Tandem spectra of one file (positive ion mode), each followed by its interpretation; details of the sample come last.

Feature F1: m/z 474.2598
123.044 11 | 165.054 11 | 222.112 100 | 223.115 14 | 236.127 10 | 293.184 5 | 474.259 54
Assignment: [M+H]+ of C25H35N3O6, probably Di-dihydrocaffeoyl spermidine, O=C(CCc1ccc(O)c(O)c1)NCCCCNCCCNC(=O)CCc1ccc(O)c(O)c1. Class: Phenols. Confidence 0.80. tR 155 s.
Candidates for C25H35N3O6 [M+H]+, with the chance of each: Di-dihydrocaffeoyl spermidine, O=C(CCc1ccc(O)c(O)c1)NCCCCNCCCNC(=O)CCc1ccc(O)c(O)c1, p=80%; NCCCCN(CCCNC(=O)CCc1ccc(O)c(O)c1)C(=O)CCc1ccc(O)c(O)c1, p=6%; NCCCNCCCCN(C(=O)CCc1ccc(O)c(O)c1)C(=O)CCc1ccc(O)c(O)c1, p=3%; NCCCN(CCCCNC(=O)CCc1ccc(O)c(O)c1)C(=O)CCc1ccc(O)c(O)c1, p=3%; none of these, p=8%
Peak assignments: 474.259 C25H36N3O6+ (precursor); 293.184 C16H25N2O3+ (loss of C9H11NO3); 236.127 C13H18NO3+ (*CCCCNC(=O)CCc1ccc(O)c(O)c1); 222.112 C12H16NO3+ (*CCCNC(=O)CCc1ccc(O)c(O)c1); 165.054 C9H9O3+ (*C(=O)CCc1ccc(O)c(O)c1); 123.044 C7H7O2+ (*Cc1ccc(O)c(O)c1)

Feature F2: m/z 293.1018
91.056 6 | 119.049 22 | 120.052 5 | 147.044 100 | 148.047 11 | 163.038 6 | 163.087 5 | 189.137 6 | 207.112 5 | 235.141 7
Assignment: C15H17O6+; most likely C15H16O6 as [M+H]+. No structure assigned. Class: Cinnamic acids and derivatives. Confidence 0.83. tR 158 s.
Peak assignments: 163.038 C9H7O3+ (loss of C6H10O3); 147.044 C9H7O2+ (loss of C6H10O4); 119.049 C8H7O+ (loss of C7H10O5)

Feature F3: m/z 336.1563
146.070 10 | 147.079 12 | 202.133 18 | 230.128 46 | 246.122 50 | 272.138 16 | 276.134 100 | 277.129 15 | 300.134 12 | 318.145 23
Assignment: Neutral losses: H2O to 318.145, 2 H2O to 300.134, C2H4O2 to 276.134. Ranked ion formulas (unconfirmed): C16H22N3O5+, score 0.37. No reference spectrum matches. tR 129 s.

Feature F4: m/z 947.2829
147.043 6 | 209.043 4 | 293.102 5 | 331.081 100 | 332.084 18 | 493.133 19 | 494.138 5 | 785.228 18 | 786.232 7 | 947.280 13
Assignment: Tentatively Malvidin-3-(p-coumaroyl)-rutinoside-5-glucoside, COc1cc(-c2[o+]c3cc(O)cc(OC4OC(CO)C(O)C(O)C4O)c3cc2OC2OC(COC3OC(C)C(OC(=O)C=Cc4ccc(O)cc4)C(O)C3O)C(O)C(O)C2O)cc(OC)c1O or a related isomer (C44H51O23, [M]+). Class: Flavonoids. Confidence 0.52. tR 194 s.
Candidates for C44H51O23 [M]+, with the chance of each: Malvidin-3-(p-coumaroyl)-rutinoside-5-glucoside, COc1cc(-c2[o+]c3cc(O)cc(OC4OC(CO)C(O)C(O)C4O)c3cc2OC2OC(COC3OC(C)C(OC(=O)C=Cc4ccc(O)cc4)C(O)C3O)C(O)C(O)C2O)cc(OC)c1O, p=52%; COc1cc(-c2[o+]c3cc(O)cc(OC4OC(CO)C(O)C(O)C4O)c3cc2OC2OC(COC3OC(C)C(O)C(O)C3O)C(O)C(OC(=O)C=Cc3ccc(O)cc3)C2O)cc(OC)c1O, p=4%; none of these, p=44%
Peak assignments: 947.280 C44H51O23+ (precursor); 785.228 C38H41O18+ (loss of C6H10O5); 493.133 C23H25O12+; 331.081 C17H15O7+; 293.102 C15H17O6+; 209.043 C10H9O5+; 147.043 C9H7O2+

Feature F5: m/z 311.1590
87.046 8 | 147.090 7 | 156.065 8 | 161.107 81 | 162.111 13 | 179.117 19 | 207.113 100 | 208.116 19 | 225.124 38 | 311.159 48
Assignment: Tentative composition C15H23N2O5+. This spectrum alone may not be enough to confirm it. Confidence 0.58. tR 109 s.
Peak assignments: 311.159 C15H23N2O5+ (precursor); 225.124 C11H17N2O3+ (loss of C4H6O2); 207.113 C11H15N2O2+ (loss of C4H8O3); 179.117 C10H15N2O+ (loss of C5H8O4); 161.107 C10H13N2+ (loss of C5H10O5); 156.065 C7H10NO3+ (loss of C8H13NO2); 147.090 C9H11N2+ (loss of C6H12O5)

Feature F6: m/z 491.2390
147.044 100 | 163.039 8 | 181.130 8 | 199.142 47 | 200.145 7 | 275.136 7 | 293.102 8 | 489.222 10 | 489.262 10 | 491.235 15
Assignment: Tentative composition C25H35N2O8+. Confidence 0.53. tR 199 s.
Peak assignments: 491.235 C25H35N2O8+ (precursor); 293.102 C15H17O6+ (loss of C10H18N2O2); 275.136 C15H19N2O3+; 199.142 C10H19N2O2+; 163.039 C9H7O3+; 147.044 C9H7O2+

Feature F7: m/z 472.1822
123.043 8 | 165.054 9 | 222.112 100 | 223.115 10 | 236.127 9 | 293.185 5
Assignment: Composition C21H30NO11+; not identified further. A better scan would help confirm this. Confidence 0.94. tR 153 s.
Peak assignments: 236.127 C13H18NO3+; 222.112 C12H16NO3+; 165.054 C9H9O3+; 123.043 C7H7O2+

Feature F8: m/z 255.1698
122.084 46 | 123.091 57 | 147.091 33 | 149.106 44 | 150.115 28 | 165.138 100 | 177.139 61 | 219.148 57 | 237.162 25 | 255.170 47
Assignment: C13H23N2O3+; most likely C13H22N2O3 as [M+H]+. No structure assigned. Confidence 0.77. tR 179 s.
Peak assignments: 255.170 C13H23N2O3+ (precursor); 219.148 C13H19N2O+ (loss of 2 H2O); 177.139 C11H17N2+ (loss of C2H6O3); 165.138 C10H17N2+ (loss of C3H6O3); 149.106 C9H13N2+ (loss of C4H10O3); 123.091 C7H11N2+ (loss of C6H12O3)

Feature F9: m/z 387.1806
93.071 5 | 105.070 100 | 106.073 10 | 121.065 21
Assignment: [M+H]+ of C22H26O6; best candidate, uncertain: Cc1ccc(C2OC3COC(c4ccc(C)cc4)OC3C(C(O)CO)O2)cc1. Confidence 0.51. tR 311 s.
Candidates for C22H26O6 [M+H]+, with the chance of each: Cc1ccc(C2OC3COC(c4ccc(C)cc4)OC3C(C(O)CO)O2)cc1, p=51%; Cc1ccc(C2OCC(C3OC(c4ccc(C)cc4)OC3C(O)CO)O2)cc1, p=5%; Cc1ccc(C2OCC(C(O)C(O)C3COC(c4ccc(C)cc4)O3)O2)cc1, p=4%; none of these, p=40%
Peak assignments: 121.065 C8H9O+; 105.070 C8H9+

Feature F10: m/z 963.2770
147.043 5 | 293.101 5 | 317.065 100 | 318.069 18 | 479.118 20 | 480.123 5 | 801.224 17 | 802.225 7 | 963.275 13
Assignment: Tentatively COc1cc(C=CC(=O)OC2C(C)OC(OCC3OC(Oc4cc5c(OC6OC(CO)C(O)C(O)C6O)cc(O)cc5[o+]c4-c4cc(O)c(O)c(OC)c4)C(O)C(O)C3O)C(O)C2O)ccc1O or a related isomer (C44H51O24, [M]+). Class: Flavonoids. Confidence 0.53. tR 188 s.
Candidates for C44H51O24 [M]+, with the chance of each: COc1cc(C=CC(=O)OC2C(C)OC(OCC3OC(Oc4cc5c(OC6OC(CO)C(O)C(O)C6O)cc(O)cc5[o+]c4-c4cc(O)c(O)c(OC)c4)C(O)C(O)C3O)C(O)C2O)ccc1O, p=33%; COc1ccc(C=CC(=O)OC2C(C)OC(OCC3OC(Oc4cc5c(OC6OC(CO)C(O)C(O)C6O)cc(O)cc5[o+]c4-c4cc(O)c(O)c(OC)c4)C(O)C(O)C3O)C(O)C2O)cc1O, p=4%; COc1cc(C=CC(=O)OC2C(O)C(C)OC(OC3C(CO)OC(Oc4cc5c(OC6OC(CO)C(O)C(O)C6O)cc(O)cc5[o+]c4-c4cc(O)c(O)c(OC)c4)C(O)C3O)C2O)ccc1O, p=4%; none of these, p=59%
Peak assignments: 963.275 C44H51O24+ (precursor); 479.118 C22H23O12+; 317.065 C16H13O7+; 293.101 C15H17O6+; 147.043 C9H7O2+

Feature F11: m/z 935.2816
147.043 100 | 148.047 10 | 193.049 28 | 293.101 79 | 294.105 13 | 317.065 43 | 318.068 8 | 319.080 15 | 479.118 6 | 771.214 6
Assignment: Tentative composition C43H51O23+. Confidence 0.58. tR 199 s.
Peak assignments: 319.080 C16H15O7+; 317.065 C16H13O7+; 293.101 C15H17O6+; 193.049 C10H9O4+; 147.043 C9H7O2+

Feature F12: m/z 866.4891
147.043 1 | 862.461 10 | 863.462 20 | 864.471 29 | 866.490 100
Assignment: Tentative composition C45H72NO15+. This ion alone may not settle the call. tR 221 s.

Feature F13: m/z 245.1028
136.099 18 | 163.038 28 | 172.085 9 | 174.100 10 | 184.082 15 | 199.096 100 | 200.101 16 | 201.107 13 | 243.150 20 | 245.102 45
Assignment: C12H13N4O2+; most likely C12H12N4O2 as [M+H]+. No structure assigned. Confidence 0.85. tR 124 s.
Peak assignments: 245.102 C12H13N4O2+ (precursor); 199.096 C11H11N4+ (loss of CH2O2); 174.100 C10H12N3+ (loss of C2HNO2); 172.085 C10H10N3+ (loss of C2H3NO2)

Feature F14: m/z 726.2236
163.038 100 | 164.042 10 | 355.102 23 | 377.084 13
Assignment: Tentative composition C32H40NO18+. This ion alone may not settle the call. Confidence 0.63. tR 118 s.
Peak assignments: 377.084 C18H17O9+; 355.102 C16H19O9+; 163.038 C9H7O3+

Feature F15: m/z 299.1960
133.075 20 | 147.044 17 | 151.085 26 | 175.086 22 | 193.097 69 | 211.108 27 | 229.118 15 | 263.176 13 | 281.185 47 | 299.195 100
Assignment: Tentative composition C15H27N2O4+. Confidence 0.59. tR 145 s.
Peak assignments: 299.195 C15H27N2O4+ (precursor); 281.185 C15H25N2O3+ (loss of H2O); 263.176 C15H23N2O2+ (loss of 2 H2O); 229.118 C10H17N2O4+ (loss of C5H10); 211.108 C10H15N2O3+ (loss of C5H12O); 151.085 C8H11N2O+ (loss of C7H16O3); 147.044 C9H7O2+ (loss of C6H20N2O2); 133.075 C8H9N2+ (loss of C7H18O4)

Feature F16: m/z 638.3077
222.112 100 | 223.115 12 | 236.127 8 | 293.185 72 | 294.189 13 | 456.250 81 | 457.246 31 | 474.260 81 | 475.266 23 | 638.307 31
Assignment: [M+H]+ of C34H43N3O9; best candidate, uncertain: O=C(CCc1ccc(O)c(O)c1)NCCCCN(CCCNC(=O)CCc1ccc(O)c(O)c1)C(=O)CCc1ccc(O)c(O)c1. Class: Phenols. Confidence 0.59. tR 210 s.
Candidates for C34H43N3O9 [M+H]+, with the chance of each: O=C(CCc1ccc(O)c(O)c1)NCCCCN(CCCNC(=O)CCc1ccc(O)c(O)c1)C(=O)CCc1ccc(O)c(O)c1, p=59%; none of these, p=41%
Peak assignments: 638.307 C34H44N3O9+ (precursor); 457.246 C29H33N2O3+ (loss of C5H11NO6); 293.185 C16H25N2O3+; 236.127 C13H18NO3+; 222.112 C12H16NO3+

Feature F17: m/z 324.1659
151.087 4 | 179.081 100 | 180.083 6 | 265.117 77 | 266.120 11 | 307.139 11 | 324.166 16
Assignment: Neutral losses: NH3 to 307.139. Ranked ion formulas (unconfirmed): C17H23N3NaO2+, score 0.10. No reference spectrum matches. tR 101 s.

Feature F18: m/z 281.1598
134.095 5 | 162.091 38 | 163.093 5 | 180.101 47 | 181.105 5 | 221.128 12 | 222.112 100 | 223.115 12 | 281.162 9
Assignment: Ranked ion formulas (unconfirmed): C13H21N4O3+, score 0.84. Top candidate: [M+H]+ of C13H20N4O3. Under C13H21N4O3+: assigned ions: 222.112 C12H16NO3+, 221.128 C12H17N2O2+, 180.101 C10H14NO2+, 162.091 C10H12NO+, 134.095 C9H12N+. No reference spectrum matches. tR 149 s.

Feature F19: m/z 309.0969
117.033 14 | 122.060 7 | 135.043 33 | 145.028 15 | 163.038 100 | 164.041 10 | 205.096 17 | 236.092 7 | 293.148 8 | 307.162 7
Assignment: Tentative composition C15H17O7+. A better scan would help confirm this. Confidence 0.76. tR 151 s.
Peak assignments: 163.038 C9H7O3+ (loss of C6H10O4); 145.028 C9H5O2+ (loss of C6H12O5); 135.043 C8H7O2+ (loss of C7H10O5); 117.033 C8H5O+ (loss of C7H12O6)

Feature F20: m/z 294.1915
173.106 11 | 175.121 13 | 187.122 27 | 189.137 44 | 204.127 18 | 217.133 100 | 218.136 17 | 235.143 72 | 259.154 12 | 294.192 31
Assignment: C14H24N5O2+; most likely C14H23N5O2 as [M+H]+. No structure assigned. A better scan would help confirm this. Confidence 0.85. tR 102 s.
Peak assignments: 294.192 C14H24N5O2+ (precursor); 259.154 C14H19N4O+ (loss of H2O + NH3); 235.143 C13H19N2O2+ (loss of CH5N3); 217.133 C13H17N2O+ (loss of CH7N3O); 189.137 C12H17N2+ (loss of C2H7N3O2); 187.122 C12H15N2+ (loss of C2H9N3O2); 175.121 C11H15N2+ (loss of C3H9N3O2); 173.106 C11H13N2+ (loss of C3H11N3O2)

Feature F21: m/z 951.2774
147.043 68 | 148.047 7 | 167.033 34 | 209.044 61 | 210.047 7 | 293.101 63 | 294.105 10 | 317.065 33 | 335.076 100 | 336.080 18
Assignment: C43H51O24+; most likely C43H50O24 as [M+H]+. No structure assigned. Class: Flavonoids. Confidence 0.81. tR 187 s.
Peak assignments: 335.076 C16H15O8+; 317.065 C16H13O7+; 293.101 C15H17O6+; 209.044 C10H9O5+; 167.033 C8H7O4+; 147.043 C9H7O2+

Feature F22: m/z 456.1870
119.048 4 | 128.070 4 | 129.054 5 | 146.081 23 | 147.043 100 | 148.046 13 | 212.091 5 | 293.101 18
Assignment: C21H30NO10+; most likely C21H29NO10 as [M+H]+. No structure assigned. Confidence 0.74. tR 155 s.
Peak assignments: 293.101 C15H17O6+ (loss of C6H13NO4); 212.091 C10H14NO4+; 147.043 C9H7O2+; 146.081 C6H12NO3+; 129.054 C6H9O3+; 128.070 C6H10NO2+; 119.048 C8H7O+

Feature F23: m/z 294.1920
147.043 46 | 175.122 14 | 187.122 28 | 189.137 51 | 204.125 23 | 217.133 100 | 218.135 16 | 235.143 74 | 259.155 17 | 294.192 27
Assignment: C14H24N5O2+; most likely C14H23N5O2 as [M+H]+. No structure assigned. A better scan would help confirm this. Confidence 0.86. tR 106 s.
Peak assignments: 294.192 C14H24N5O2+ (precursor); 259.155 C14H19N4O+ (loss of H2O + NH3); 235.143 C13H19N2O2+ (loss of CH5N3); 217.133 C13H17N2O+ (loss of CH7N3O); 189.137 C12H17N2+ (loss of C2H7N3O2); 187.122 C12H15N2+ (loss of C2H9N3O2); 175.122 C11H15N2+ (loss of C3H9N3O2); 147.043 C9H7O2+ (loss of C5H17N5)

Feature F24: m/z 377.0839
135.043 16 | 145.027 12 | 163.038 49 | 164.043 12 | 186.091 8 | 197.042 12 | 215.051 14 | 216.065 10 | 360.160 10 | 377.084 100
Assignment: [M+Na]+ of C16H18O9; best candidate, uncertain: Chlorogenic Acid, O=C(C=Cc1ccc(O)c(O)c1)OC1CC(O)(C(=O)O)CC(O)C1O. Confidence 0.53. tR 115 s.
Candidates for C16H18O9 [M+Na]+, with the chance of each: Chlorogenic Acid, O=C(C=Cc1ccc(O)c(O)c1)OC1CC(O)(C(=O)O)CC(O)C1O, p=53%; Cryptochlorogenic acid, O=C(C=Cc1ccc(O)c(O)c1)OC1C(O)CC(O)(C(=O)O)CC1O, p=13%; 1-Caffeoylquinic acid, O=C(C=Cc1ccc(O)c(O)c1)OC1(C(=O)O)CC(O)C(O)C(O)C1, p=5%; none of these, p=29%
Peak assignments: 377.084 C16H18NaO9+ (precursor); 215.051 C7H12NaO6+ (loss of C9H6O3); 197.042 C7H10NaO5+ (loss of C9H8O4); 163.038 C9H7O3+; 135.043 C8H7O2+

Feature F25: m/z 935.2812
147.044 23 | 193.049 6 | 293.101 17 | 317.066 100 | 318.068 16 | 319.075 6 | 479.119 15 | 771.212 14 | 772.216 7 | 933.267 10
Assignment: Tentative composition C43H51O23+. Confidence 0.58. tR 200 s.
Peak assignments: 317.066 C16H13O7+; 293.101 C15H17O6+; 193.049 C10H9O4+; 147.044 C9H7O2+

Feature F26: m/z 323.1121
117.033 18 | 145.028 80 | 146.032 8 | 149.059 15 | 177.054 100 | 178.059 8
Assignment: Tentatively COc1cc(C=CC(=O)OC2C(C)OC(O)C(O)C2O)ccc1O or a related isomer (C16H20O8, [M+H-H2O]+). Class: Cinnamic acids and derivatives. Confidence 0.52. tR 174 s.
Candidates for C16H20O8 [M+H-H2O]+, with the chance of each: COc1cc(C=CC(=O)OC2C(C)OC(O)C(O)C2O)ccc1O, p=40%; COc1cc(C=CC(=O)OC2C(O)C(C)OC(O)C2O)ccc1O, p=6%; COc1cc(C=CC(=O)OC2C(O)OC(C)C(O)C2O)ccc1O, p=6%; none of these, p=48%
Peak assignments: 177.054 C10H9O3+ (loss of C6H10O4); 149.059 C9H9O2+ (loss of C7H10O5); 145.028 C9H5O2+ (loss of C7H14O5); 117.033 C8H5O+

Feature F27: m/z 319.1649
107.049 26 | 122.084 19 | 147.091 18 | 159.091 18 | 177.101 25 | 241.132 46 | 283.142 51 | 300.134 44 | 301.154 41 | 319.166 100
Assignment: Tentative composition C17H23N2O4+. Confidence 0.59. tR 180 s.
Peak assignments: 319.166 C17H23N2O4+ (precursor); 301.154 C17H21N2O3+ (loss of H2O); 283.142 C17H19N2O2+ (loss of 2 H2O); 241.132 C15H17N2O+ (loss of C2H6O3); 177.101 C10H13N2O+ (loss of C7H10O3); 159.091 C10H11N2+ (loss of C7H12O4); 147.091 C9H11N2+ (loss of C8H12O4); 107.049 C7H7O+

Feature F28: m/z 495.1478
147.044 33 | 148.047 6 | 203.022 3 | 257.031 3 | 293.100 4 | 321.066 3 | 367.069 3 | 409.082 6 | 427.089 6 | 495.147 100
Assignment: C21H28NaO12+; most likely C21H28O12 as [M+Na]+. No structure assigned. This ion alone may not settle the call. Confidence 0.87. tR 168 s.
Peak assignments: 495.147 C21H28NaO12+ (precursor); 147.044 C9H7O2+

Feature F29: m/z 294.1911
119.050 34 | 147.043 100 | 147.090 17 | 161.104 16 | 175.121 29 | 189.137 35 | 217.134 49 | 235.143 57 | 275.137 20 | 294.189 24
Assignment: C14H24N5O2+; most likely C14H23N5O2 as [M+H]+. No structure assigned. Confidence 0.89. tR 108 s.
Peak assignments: 294.189 C14H24N5O2+ (precursor); 235.143 C13H19N2O2+ (loss of CH5N3); 217.134 C13H17N2O+ (loss of CH7N3O); 189.137 C12H17N2+ (loss of C2H7N3O2); 175.121 C11H15N2+ (loss of C3H9N3O2); 147.090 C9H11N2+ (loss of C5H13N3O2); 147.043 C9H7O2+ (loss of C5H17N5); 119.050 C8H7O+ (loss of C6H17N5O)

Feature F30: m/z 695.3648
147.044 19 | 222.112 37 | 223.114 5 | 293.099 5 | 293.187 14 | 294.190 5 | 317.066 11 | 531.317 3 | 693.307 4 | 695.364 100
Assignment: C37H51N4O9+; most likely C37H50N4O9 as [M+H]+. No structure assigned. Class: Phenols. Confidence 0.77. tR 187 s.
Candidates for C37H50N4O9 [M+H]+, with the chance of each: NCCCN(CCCCN(CCCNC(=O)CCc1ccc(O)c(O)c1)C(=O)CCc1ccc(O)c(O)c1)C(=O)CCc1ccc(O)c(O)c1, p=23%; O=C(CCc1ccc(O)c(O)c1)NCCCNCCCCN(CCCNC(=O)CCc1ccc(O)c(O)c1)C(=O)CCc1ccc(O)c(O)c1 (in silico), p=13%; none of these, p=64%
Peak assignments: 695.364 C37H51N4O9+ (precursor); 222.112 C12H16NO3+; 147.044 C9H7O2+

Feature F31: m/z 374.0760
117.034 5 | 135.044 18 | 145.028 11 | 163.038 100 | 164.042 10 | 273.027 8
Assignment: Formula: undetermined. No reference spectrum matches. tR 122 s.

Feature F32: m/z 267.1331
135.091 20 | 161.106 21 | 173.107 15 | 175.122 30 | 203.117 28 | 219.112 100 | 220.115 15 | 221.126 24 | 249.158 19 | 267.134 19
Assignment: C13H19N2O4+; most likely C13H18N2O4 as [M+H]+. No structure assigned. Class: Diazines. Confidence 0.82. tR 153 s.
Peak assignments: 267.134 C13H19N2O4+ (precursor); 221.126 C12H17N2O2+ (loss of CH2O2); 219.112 C12H15N2O2+ (loss of CH4O2); 203.117 C12H15N2O+ (loss of CH2O2 + H2O); 175.122 C11H15N2+ (loss of C2H4O4); 173.107 C11H13N2+ (loss of C2H6O4); 161.106 C10H13N2+ (loss of C3H6O4); 135.091 C8H11N2+ (loss of C5H8O4)

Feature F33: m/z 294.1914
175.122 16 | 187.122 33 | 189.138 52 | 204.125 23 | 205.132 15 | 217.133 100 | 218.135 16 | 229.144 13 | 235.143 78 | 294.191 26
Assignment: C14H24N5O2+; most likely C14H23N5O2 as [M+H]+. No structure assigned. A better scan would help confirm this. Confidence 0.86. tR 104 s.
Peak assignments: 294.191 C14H24N5O2+ (precursor); 235.143 C13H19N2O2+ (loss of CH5N3); 229.144 C13H17N4+ (loss of CH7NO2); 217.133 C13H17N2O+ (loss of CH7N3O); 205.132 C12H17N2O+ (loss of C2H7N3O); 189.138 C12H17N2+ (loss of C2H7N3O2); 187.122 C12H15N2+ (loss of C2H9N3O2); 175.122 C11H15N2+ (loss of C3H9N3O2)

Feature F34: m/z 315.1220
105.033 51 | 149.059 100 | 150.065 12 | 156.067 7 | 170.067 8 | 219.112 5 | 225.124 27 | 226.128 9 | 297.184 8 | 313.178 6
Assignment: [M+H]+ of C18H18O5; best candidate, uncertain: Diethylene glycol dibenzoate, O=C(OCCOCCOC(=O)c1ccccc1)c1ccccc1. This ion alone may not settle the call. Confidence 0.57. tR 113 s.
Peak assignments: 149.059 C9H9O2+ (loss of C9H10O3); 105.033 C7H5O+

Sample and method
Source: Solanum tuberosum
MS platform: maXis
Preparation in this study: C18 reversed-phase UHPLC on a Bruker maXis Impact, positive polarity, LC-MS and LC-MS/MS.
Method: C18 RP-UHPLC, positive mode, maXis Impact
Study: Food potato 2018
Repository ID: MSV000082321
